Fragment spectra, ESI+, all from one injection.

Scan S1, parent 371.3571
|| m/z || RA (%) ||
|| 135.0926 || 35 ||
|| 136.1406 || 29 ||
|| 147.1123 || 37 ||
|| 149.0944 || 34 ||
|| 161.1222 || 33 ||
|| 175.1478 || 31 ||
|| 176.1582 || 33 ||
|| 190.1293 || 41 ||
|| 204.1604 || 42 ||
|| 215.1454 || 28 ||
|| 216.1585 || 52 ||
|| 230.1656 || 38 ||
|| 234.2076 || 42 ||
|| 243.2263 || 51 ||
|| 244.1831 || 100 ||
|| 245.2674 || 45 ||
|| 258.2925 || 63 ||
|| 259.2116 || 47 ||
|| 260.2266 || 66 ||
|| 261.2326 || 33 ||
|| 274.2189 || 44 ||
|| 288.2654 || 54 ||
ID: Ion formula probably C27H45+. The selected precursor is its M+2 isotope peak. It comes off at 28.3 min.

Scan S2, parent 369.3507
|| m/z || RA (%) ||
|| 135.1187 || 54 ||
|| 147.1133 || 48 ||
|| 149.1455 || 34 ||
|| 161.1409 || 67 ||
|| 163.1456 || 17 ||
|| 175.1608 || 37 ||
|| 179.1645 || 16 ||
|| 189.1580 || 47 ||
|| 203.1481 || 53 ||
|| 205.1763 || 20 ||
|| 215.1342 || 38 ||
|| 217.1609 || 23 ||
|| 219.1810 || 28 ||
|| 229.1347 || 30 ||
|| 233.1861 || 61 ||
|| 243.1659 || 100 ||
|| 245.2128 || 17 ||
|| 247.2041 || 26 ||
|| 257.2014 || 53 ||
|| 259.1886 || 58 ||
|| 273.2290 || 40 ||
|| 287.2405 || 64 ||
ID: Ion formula probably C27H45+. This scan alone may not settle the call. Much of the strong signal is not assigned to this ion. It comes off at 27.8 min.

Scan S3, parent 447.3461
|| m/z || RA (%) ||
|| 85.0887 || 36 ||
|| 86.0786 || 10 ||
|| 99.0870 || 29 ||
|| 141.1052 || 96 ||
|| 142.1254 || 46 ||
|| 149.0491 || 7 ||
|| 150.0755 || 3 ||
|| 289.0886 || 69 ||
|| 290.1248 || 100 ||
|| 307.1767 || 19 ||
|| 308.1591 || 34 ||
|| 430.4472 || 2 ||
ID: Ion formula probably C28H47O4+. This scan alone may not settle the call. Much of the strong signal is not assigned to this ion. It comes off at 28.4 min.

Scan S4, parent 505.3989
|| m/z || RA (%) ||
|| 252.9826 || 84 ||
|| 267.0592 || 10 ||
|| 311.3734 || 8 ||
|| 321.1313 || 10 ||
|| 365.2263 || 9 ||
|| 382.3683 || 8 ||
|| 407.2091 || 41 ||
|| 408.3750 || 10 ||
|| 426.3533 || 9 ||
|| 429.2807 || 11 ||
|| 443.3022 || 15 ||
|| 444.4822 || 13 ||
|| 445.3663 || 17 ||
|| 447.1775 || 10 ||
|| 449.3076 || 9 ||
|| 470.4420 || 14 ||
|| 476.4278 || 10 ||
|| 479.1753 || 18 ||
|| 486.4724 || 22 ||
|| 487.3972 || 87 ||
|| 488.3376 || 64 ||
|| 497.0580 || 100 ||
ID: Ion formula probably C30H53N2O4+. This scan alone may not settle the call. Much of the strong signal is not assigned to this ion. It comes off at 28.1 min.

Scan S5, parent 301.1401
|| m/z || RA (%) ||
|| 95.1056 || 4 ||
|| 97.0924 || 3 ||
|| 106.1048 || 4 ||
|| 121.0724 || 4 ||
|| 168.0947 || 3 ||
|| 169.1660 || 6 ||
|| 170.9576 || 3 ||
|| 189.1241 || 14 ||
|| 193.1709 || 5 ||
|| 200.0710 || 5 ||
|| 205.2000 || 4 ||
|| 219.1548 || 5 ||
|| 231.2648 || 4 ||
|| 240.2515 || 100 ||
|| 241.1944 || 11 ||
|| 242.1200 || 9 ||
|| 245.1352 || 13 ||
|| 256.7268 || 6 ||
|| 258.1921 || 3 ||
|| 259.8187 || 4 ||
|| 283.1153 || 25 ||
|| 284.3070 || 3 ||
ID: The ion is C16H22NaO4+. Another ion of the same compound would help confirm this. It comes off at 28.0 min.

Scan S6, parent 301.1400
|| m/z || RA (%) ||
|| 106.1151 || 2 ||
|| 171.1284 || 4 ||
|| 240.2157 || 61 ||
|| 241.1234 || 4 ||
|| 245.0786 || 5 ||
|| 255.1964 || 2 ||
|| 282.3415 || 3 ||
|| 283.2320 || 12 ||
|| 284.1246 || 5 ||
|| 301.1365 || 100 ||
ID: Ion formula probably C16H22NaO4+. This scan alone may not settle the call. It comes off at 27.6 min.

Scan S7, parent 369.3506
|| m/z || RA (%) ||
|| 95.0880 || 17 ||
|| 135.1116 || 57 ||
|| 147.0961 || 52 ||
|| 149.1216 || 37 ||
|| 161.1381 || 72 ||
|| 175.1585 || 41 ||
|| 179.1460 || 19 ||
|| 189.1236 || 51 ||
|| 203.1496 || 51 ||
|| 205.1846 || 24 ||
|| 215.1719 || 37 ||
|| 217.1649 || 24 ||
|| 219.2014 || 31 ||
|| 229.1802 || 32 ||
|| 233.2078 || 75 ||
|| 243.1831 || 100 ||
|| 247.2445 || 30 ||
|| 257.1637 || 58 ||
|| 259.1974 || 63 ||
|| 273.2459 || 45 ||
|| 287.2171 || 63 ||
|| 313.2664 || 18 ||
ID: The ion is C27H45+. This scan alone may not settle the call. Much of the strong signal is not assigned to this ion. It comes off at 28.3 min.

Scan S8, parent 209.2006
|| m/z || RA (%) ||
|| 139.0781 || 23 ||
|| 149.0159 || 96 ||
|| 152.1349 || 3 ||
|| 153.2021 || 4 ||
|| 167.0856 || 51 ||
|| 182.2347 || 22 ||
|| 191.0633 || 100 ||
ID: The ion is C13H25N2+. This scan alone may not settle the call. Much of the strong signal is not assigned to this ion. It comes off at 27.7 min.

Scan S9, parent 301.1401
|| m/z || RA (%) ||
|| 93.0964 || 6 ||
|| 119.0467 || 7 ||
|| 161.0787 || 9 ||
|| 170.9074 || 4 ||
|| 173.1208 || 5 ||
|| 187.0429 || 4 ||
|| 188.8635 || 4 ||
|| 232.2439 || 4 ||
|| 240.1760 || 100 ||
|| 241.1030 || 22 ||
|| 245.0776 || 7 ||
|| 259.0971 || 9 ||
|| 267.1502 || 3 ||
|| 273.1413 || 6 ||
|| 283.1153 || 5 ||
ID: Ion formula probably C16H22NaO4+. This scan alone may not settle the call. It comes off at 27.9 min.

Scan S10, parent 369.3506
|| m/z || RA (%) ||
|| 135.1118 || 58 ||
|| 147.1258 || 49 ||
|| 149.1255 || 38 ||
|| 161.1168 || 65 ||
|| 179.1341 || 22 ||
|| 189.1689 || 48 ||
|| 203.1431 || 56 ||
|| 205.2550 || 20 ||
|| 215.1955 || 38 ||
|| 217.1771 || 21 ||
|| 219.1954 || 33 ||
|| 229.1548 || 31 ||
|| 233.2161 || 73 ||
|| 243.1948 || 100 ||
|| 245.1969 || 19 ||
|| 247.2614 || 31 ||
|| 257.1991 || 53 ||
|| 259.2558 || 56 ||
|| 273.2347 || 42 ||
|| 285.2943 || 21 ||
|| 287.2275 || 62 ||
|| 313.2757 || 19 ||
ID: Ion formula probably C27H45+. This scan alone may not settle the call. Much of the strong signal is not assigned to this ion. It comes off at 27.9 min.

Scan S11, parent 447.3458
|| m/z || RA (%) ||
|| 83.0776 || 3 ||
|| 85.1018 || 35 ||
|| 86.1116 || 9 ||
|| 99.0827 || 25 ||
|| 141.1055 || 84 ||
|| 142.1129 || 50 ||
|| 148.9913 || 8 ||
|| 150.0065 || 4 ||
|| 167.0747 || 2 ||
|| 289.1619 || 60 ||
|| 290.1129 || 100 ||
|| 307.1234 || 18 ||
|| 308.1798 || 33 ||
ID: Ion formula probably C28H47O4+. This scan alone may not settle the call. Much of the strong signal is not assigned to this ion. It comes off at 27.9 min.

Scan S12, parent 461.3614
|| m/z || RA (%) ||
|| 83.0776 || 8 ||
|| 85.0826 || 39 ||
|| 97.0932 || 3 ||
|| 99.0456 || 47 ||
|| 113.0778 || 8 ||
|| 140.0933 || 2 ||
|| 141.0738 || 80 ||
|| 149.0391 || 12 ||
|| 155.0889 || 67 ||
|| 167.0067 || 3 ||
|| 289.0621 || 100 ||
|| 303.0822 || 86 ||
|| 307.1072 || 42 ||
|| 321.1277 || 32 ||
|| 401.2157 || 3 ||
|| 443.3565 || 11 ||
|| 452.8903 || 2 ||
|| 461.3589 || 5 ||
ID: Ion formula probably C29H49O4+. Another ion of the same compound would help confirm this. Much of the strong signal is not assigned to this ion. It comes off at 28.0 min.

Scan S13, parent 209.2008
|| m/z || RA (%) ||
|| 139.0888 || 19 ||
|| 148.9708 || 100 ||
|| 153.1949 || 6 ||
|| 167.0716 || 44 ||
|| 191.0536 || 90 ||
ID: The ion is C13H25N2+. This scan alone may not settle the call. Much of the strong signal is not assigned to this ion. It comes off at 28.3 min.

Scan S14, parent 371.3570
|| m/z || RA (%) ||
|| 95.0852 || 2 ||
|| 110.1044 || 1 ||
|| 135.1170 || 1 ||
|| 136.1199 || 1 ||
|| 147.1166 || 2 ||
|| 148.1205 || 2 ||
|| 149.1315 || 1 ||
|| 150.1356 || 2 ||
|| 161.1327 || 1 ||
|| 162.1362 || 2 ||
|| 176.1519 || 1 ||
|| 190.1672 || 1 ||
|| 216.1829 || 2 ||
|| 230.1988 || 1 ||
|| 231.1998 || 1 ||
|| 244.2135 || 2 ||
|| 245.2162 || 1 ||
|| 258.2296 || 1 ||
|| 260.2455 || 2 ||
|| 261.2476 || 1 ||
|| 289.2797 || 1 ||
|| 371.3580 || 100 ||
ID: Low-mass fragments fit 135.1170 C10H15+. It comes off at 28.1 min.

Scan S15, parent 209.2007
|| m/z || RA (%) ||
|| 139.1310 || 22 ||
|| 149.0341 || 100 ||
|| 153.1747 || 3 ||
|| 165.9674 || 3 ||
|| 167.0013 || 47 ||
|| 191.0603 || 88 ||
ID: The ion is C13H25N2+. This scan alone may not settle the call. Much of the strong signal is not assigned to this ion. It comes off at 28.0 min.

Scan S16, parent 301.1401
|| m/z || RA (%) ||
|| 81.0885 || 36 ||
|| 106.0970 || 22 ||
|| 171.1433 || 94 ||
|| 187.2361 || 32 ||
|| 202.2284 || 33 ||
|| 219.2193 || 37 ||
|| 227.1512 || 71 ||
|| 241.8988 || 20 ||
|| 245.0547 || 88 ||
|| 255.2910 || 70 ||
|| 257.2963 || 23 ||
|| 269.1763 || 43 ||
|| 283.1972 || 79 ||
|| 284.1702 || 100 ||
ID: Ion formula probably C16H22NaO4+. This scan alone may not settle the call. It comes off at 27.7 min.

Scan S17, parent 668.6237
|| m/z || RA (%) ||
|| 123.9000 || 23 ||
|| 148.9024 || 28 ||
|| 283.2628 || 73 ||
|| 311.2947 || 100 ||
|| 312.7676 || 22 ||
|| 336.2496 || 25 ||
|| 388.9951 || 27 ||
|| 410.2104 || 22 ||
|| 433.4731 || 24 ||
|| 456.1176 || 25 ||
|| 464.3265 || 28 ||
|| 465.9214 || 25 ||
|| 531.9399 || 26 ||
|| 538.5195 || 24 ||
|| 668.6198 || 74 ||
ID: Ion formula probably C41H82NO5+. This scan alone may not settle the call. It comes off at 28.3 min.

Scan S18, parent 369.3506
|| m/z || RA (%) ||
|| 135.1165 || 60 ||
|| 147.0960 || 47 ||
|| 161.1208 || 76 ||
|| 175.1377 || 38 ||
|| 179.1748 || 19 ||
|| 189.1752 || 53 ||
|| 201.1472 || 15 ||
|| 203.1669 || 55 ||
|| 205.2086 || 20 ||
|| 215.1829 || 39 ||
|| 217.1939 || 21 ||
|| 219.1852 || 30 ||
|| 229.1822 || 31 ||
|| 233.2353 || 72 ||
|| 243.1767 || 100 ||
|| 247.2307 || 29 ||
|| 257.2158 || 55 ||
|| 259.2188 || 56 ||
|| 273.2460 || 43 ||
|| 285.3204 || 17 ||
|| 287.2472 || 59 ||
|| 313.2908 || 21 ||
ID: Ion formula probably C27H45+. This scan alone may not settle the call. Much of the strong signal is not assigned to this ion. It comes off at 28.0 min.

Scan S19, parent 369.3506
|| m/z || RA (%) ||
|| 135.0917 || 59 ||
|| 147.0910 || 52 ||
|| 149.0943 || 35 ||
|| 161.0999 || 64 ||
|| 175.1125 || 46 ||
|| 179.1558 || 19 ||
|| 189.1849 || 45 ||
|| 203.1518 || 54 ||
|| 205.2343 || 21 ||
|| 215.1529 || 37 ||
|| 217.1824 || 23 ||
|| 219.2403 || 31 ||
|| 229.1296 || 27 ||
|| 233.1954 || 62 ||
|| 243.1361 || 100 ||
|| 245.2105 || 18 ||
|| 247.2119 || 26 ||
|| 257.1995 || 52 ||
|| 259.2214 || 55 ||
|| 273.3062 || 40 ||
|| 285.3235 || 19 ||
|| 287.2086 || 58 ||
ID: The ion is C27H45+. This scan alone may not settle the call. Much of the strong signal is not assigned to this ion. It comes off at 28.2 min.

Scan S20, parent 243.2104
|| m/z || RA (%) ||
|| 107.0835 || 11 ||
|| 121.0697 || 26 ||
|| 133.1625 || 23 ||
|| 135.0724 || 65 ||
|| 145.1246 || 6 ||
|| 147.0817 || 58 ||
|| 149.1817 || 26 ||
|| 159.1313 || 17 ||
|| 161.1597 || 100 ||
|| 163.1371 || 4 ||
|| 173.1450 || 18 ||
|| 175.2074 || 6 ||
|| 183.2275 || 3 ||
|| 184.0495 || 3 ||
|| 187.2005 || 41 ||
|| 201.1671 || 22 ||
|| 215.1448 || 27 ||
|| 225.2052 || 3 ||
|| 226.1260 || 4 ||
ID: The ion is C18H27+. This scan alone may not settle the call. Much of the strong signal is not assigned to this ion. It comes off at 28.4 min.

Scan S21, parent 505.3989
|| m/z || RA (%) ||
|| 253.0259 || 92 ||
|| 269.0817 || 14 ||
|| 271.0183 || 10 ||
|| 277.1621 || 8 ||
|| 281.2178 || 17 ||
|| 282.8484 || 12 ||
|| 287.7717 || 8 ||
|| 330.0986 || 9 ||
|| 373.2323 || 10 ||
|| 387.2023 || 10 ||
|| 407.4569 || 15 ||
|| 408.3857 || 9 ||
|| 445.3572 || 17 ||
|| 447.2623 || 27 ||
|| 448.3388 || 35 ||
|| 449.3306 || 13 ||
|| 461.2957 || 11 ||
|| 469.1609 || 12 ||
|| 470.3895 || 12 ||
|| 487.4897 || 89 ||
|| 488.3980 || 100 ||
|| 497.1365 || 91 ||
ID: Ion formula probably C30H53N2O4+. This scan alone may not settle the call. It comes off at 27.8 min.

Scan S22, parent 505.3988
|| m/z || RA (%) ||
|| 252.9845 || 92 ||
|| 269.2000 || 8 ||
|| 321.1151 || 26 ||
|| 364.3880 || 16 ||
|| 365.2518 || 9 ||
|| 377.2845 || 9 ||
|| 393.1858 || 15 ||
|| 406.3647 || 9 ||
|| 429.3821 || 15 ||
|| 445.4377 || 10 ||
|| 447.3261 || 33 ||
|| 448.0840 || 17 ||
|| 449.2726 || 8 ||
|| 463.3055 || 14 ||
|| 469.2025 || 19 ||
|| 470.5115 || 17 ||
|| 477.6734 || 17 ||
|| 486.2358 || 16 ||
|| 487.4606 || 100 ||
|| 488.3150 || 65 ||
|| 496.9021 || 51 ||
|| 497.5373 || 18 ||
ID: Ion formula probably C30H53N2O4+. This scan alone may not settle the call. Much of the strong signal is not assigned to this ion. It comes off at 27.9 min.

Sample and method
Organism or sample type: Homo sapiens
Mass spectrometer: LTQ Velos ETD
Run details: material: cerebrospinal fluid; clinical group: reference population (no known metabolic disease); method: lipidomics LC-MS/MS positive mode
Title: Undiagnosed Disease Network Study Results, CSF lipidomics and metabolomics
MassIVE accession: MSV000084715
